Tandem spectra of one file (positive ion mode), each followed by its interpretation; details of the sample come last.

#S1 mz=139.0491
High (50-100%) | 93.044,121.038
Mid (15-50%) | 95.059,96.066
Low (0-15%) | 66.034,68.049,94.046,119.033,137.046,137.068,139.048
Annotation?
Likely Urocanic acid, O=C(O)C=Cc1cnc[nH]1 (C6H6N2O2, [M+H]+). Class: Azoles. Confidence 0.87. Retention time: 0.3 min.
Candidates for C6H6N2O2 [M+H]+, with the chance of each: Urocanic acid, O=C(O)C=Cc1cnc[nH]1: 87%; something else: 13%
Peak assignments: 66.034: C4H4N+ (loss of C2H3NO2); 68.049: C4H6N+ (loss of C2HNO2); 93.044: C5H5N2+ (loss of CH2O2); 95.059: C5H7N2+ (loss of CO2); 121.038: C6H5N2O+ (loss of H2O)

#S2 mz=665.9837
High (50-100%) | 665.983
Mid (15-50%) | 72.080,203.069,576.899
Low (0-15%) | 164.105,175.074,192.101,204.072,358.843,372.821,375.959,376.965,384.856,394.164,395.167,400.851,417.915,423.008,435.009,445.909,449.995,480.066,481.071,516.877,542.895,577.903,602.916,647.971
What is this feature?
Fragments with one fitting formula: 72.080 C4H10N+. Tentative formulas, best first: C18H19BrF2N3O17+, score 0.18; C21H18BrFN3O16+, score 0.15. Retention time: 4.3 min.

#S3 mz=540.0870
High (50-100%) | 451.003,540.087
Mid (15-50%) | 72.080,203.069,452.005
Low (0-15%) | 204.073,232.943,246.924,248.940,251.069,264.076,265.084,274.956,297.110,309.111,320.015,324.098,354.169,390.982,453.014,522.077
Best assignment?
Fragments with one fitting formula: 72.080 C4H10N+. Retention time: 4.2 min.

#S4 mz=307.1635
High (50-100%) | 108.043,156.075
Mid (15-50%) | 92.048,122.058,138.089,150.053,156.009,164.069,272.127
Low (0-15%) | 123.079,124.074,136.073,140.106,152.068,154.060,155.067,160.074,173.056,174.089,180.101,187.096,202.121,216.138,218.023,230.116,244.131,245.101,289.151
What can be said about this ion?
Likely formula C16H22N2O4 ([M+H]+, ion C16H23N2O4+). This scan alone may not settle the call. Confidence 0.84. Retention time: 4.3 min.
Peak assignments: 92.048: C6H6N+; 108.043: C6H6NO+ (loss of C10H17NO3); 122.058: C7H8NO+ (loss of C9H15NO3); 124.074: C7H10NO+ (loss of C9H13NO3); 136.073: C8H10NO+ (loss of C8H13NO3); 138.089: C8H12NO+ (loss of C8H11NO3); 140.106: C8H14NO+ (loss of C8H9NO3); 150.053: C8H8NO2+ (loss of C8H15NO2); 154.060: C8H10O3+•; 160.074: C10H10NO+ (loss of C6H13NO3); 164.069: C9H10NO2+ (loss of C7H13NO2); 174.089: C11H12NO+ (loss of C5H11NO3); 180.101: C10H14NO2+ (loss of C6H9NO2); 202.121: C13H16NO+ (loss of C3H7NO3); 216.138: C14H18NO+ (loss of C2H5NO3); 230.116: C14H16NO2+ (loss of C2H7NO2); 244.131: C15H18NO2+ (loss of CH5NO2); 272.127: C16H18NO3+ (loss of H2O + NH3); 289.151: C16H21N2O3+ (loss of H2O)

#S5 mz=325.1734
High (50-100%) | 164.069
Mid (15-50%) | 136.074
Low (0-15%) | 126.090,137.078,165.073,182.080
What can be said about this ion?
Tentative composition C16H25N2O5+. Another ion of the same compound would help confirm this. Confidence 0.69. Retention time: 4.0 min.
Peak assignments: 136.074: C8H10NO+ (loss of C8H15NO4); 164.069: C9H10NO2+ (loss of C7H15NO3); 182.080: C9H12NO3+ (loss of C7H13NO2)

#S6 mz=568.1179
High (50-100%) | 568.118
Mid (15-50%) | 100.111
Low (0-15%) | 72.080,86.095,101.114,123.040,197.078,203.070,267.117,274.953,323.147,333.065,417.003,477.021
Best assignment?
Fragments with one fitting formula: 100.111 C6H14N+, 86.095 C5H12N+, 72.080 C4H10N+. Often a marker: 86.095 (leucine or isoleucine immonium); isomers are possible. Retention time: 4.4 min.

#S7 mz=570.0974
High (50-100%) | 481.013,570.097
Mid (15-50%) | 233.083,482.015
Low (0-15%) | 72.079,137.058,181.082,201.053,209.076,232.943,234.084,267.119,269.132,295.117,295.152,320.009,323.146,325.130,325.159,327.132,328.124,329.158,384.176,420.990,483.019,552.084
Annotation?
Unknown. Retention time: 4.2 min.

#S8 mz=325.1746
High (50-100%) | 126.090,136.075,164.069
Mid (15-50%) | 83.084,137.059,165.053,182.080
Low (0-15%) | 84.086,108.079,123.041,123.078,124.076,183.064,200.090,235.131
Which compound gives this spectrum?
Tentative composition C16H25N2O5+. This spectrum alone may not be enough to confirm it. Confidence 0.72. Retention time: 3.7 min.
Peak assignments: 83.084: C6H11+; 126.090: C7H12NO+ (loss of C9H13NO4); 136.075: C8H10NO+ (loss of C8H15NO4); 137.059: C8H9O2+ (loss of C8H16N2O3); 164.069: C9H10NO2+ (loss of C7H15NO3); 165.053: C9H9O3+ (loss of C7H16N2O2); 182.080: C9H12NO3+ (loss of C7H13NO2); 183.064: C9H11O4+ (loss of C7H14N2O); 200.090: C9H14NO4+ (loss of C7H11NO); 235.131: C14H19O3+ (loss of C2H6N2O2)

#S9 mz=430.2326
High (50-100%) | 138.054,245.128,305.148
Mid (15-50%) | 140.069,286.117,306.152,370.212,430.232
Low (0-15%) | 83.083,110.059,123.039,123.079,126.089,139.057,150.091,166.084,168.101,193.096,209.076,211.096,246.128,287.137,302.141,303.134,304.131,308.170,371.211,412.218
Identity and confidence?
Likely formula C23H31N3O5 ([M+H]+, ion C23H32N3O5+). Confidence 0.82. Retention time: 4.3 min.
Peak assignments: 110.059: C6H8NO+; 126.089: C7H12NO+; 138.054: C7H8NO2+; 140.069: C7H10NO2+; 166.084: C9H12NO2+; 168.101: C9H14NO2+; 193.096: C10H13N2O2+; 287.137: C16H19N2O3+ (loss of C7H13NO2); 303.134: C21H19O2+ (loss of C2H13N3O3); 304.131: C20H18NO2+ (loss of C3H14N2O3); 308.170: C16H24N2O4+•; 412.218: C23H30N3O4+ (loss of H2O); 430.232: C23H32N3O5+ precursor

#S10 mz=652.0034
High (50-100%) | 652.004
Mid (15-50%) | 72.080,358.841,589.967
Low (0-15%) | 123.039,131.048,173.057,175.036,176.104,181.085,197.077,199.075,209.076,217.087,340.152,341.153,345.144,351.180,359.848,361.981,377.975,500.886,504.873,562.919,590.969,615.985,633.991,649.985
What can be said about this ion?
Losses from the precursor: H2O to 633.991. Fragments with one fitting formula: 72.080 C4H10N+. Retention time: 4.6 min.

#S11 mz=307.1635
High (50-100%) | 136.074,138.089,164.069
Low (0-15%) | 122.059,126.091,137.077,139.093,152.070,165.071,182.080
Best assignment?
Composition C16H23N2O4+; not identified further. This scan alone may not settle the call. Confidence 0.96. Retention time: 3.8 min.
Peak assignments: 122.059: C7H8NO+ (loss of C9H15NO3); 136.074: C8H10NO+ (loss of C8H13NO3); 138.089: C8H12NO+ (loss of C8H11NO3); 152.070: C8H10NO2+ (loss of C8H13NO2); 164.069: C9H10NO2+ (loss of C7H13NO2); 182.080: C9H12NO3+ (loss of C7H11NO)

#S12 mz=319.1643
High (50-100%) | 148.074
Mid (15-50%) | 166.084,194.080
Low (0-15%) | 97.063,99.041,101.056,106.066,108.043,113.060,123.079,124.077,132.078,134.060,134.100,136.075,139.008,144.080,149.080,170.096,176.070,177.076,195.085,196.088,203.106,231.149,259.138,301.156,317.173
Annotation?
Likely formula C17H22N2O4 ([M+H]+, ion C17H23N2O4+). Confidence 0.85. Retention time: 4.3 min.
Peak assignments: 136.075: C8H10NO+ (loss of C9H13NO3); 144.080: C10H10N+ (loss of C7H13NO4); 148.074: C9H10NO+ (loss of C8H13NO3); 166.084: C9H12NO2+ (loss of C8H11NO2); 170.096: C12H12N+ (loss of C5H11NO4); 176.070: C10H10NO2+ (loss of C7H13NO2); 194.080: C10H12NO3+ (loss of C7H11NO)

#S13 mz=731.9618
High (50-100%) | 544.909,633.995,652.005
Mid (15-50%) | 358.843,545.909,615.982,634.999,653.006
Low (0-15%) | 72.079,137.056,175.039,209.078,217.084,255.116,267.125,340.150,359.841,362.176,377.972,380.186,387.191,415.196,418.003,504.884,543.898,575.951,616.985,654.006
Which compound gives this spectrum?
Losses from the precursor: SO3 to 652.005. Fragments with one fitting formula: 72.079 C4H10N+. Retention time: 4.3 min.

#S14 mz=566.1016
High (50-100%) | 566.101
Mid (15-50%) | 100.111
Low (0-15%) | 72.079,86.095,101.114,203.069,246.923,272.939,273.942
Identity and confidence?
Fragments with one fitting formula: 100.111 C6H14N+, 86.095 C5H12N+, 72.079 C4H10N+. Tentative formulas, best first: C22H26NNaO13P+, score 0.13. Retention time: 4.7 min.

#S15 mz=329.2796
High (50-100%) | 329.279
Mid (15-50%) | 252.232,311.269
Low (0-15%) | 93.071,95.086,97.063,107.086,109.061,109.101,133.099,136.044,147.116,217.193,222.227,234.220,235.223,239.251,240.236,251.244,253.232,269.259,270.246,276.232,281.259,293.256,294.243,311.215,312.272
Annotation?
Losses from the precursor: 2 H2O to 293.256. Fragments with one fitting formula: 133.099 C10H13+, 109.101 C8H13+. Retention time: 3.5 min.

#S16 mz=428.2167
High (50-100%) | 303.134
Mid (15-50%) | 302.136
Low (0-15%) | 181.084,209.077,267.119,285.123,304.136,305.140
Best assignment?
Tentative composition C23H30N3O5+. Confidence 0.50. Retention time: 4.2 min.
Peak assignments: 285.123: C21H17O+ (loss of C2H13N3O4); 302.136: C17H20NO4+ (loss of C6H10N2O); 303.134: C21H19O2+ (loss of C2H11N3O3)

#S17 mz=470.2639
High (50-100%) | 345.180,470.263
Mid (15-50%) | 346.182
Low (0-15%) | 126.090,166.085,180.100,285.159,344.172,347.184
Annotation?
Tentative formulas, best first: C26H36N3O5+, score 0.20. Retention time: 4.5 min.

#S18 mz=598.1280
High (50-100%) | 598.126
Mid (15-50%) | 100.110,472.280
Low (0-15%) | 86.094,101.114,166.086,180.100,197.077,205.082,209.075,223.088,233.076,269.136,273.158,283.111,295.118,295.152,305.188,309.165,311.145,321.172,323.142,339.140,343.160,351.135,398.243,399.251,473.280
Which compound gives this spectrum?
Fragments with one fitting formula: 100.110 C6H14N+. Retention time: 4.4 min.

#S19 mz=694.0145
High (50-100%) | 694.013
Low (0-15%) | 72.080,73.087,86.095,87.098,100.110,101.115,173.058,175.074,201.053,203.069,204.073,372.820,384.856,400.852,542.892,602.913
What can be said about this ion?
Fragments with one fitting formula: 100.110 C6H14N+, 86.095 C5H12N+, 72.080 C4H10N+. Often a marker: 86.095 (leucine or isoleucine immonium); isomers are possible. Retention time: 4.6 min.

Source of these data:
Species named by the depositors: Homo sapiens
Mass spectrometer: maXis
Sample: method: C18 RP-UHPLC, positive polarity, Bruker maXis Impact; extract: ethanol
Title: CIAO C18-LC-MS/MS Positive Polarity
Accession: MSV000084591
